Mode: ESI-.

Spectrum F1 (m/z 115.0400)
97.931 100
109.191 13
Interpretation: Composition C5H7O3-; not identified further. A better scan would help confirm this. The spectrum may be mixed. Eluted at 13.6 min. Collision energy 40.

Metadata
MS platform: Thermo Q Exactive HF-X Orbitrap
Preparation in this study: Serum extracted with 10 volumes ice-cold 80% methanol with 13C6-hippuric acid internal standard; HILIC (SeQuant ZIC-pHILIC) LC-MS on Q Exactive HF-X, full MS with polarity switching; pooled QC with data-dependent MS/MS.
Method: negative ion data-dependent MS/MS
Run type: pooled QC
This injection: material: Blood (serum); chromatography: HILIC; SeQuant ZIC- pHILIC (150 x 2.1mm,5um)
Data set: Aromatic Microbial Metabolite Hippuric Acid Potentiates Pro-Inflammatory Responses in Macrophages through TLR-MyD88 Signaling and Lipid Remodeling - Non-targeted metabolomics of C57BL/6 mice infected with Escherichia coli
